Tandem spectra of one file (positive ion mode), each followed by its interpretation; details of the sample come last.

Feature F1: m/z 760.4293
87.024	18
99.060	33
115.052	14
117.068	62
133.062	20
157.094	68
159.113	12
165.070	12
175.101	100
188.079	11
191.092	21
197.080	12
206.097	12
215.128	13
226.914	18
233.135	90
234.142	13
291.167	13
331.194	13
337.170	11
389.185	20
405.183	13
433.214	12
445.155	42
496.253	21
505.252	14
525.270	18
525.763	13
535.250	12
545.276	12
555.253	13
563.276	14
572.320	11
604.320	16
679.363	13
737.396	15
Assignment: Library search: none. Formula: undetermined. By mass alone: 117.068 C9H9+, 115.052 C9H7+. tR 637 s.

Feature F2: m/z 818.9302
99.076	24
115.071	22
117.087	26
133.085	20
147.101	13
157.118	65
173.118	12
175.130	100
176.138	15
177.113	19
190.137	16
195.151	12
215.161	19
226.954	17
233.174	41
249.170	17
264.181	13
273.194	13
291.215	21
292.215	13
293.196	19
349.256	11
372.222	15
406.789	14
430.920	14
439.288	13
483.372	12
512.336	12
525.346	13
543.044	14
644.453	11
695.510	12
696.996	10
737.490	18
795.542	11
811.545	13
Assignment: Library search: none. Formula: undetermined. By mass alone: 147.101 C7H15O3+, 133.085 C6H13O3+. Often a marker: 133.085 (polyethylene glycol unit); isomers are possible. tR 716 s.

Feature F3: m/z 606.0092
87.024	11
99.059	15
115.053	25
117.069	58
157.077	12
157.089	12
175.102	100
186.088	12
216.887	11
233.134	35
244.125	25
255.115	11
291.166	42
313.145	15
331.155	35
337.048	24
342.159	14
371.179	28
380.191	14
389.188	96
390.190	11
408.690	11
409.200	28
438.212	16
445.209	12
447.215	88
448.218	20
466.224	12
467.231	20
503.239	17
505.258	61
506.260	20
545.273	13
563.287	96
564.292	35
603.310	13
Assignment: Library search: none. Formula: undetermined. By mass alone: 117.069 C9H9+, 115.053 C9H7+. tR 639 s.

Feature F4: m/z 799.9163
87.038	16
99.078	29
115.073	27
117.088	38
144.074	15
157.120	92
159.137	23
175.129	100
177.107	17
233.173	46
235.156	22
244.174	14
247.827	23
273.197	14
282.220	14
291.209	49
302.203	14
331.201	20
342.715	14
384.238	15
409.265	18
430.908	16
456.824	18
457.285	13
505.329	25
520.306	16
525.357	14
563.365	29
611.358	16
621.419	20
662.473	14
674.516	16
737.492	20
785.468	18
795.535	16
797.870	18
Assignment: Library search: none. Formula: undetermined. By mass alone: 159.137 C9H19O2+, 144.074 C5H10N3O2+. tR 674 s.

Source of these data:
Organism or sample type: Mus musculus
MS platform: maXis
Sample metadata: material: feces; strain: C57BL/6NHsd
Title: Letrozole Treated Mice Fecal Metabolome
Repository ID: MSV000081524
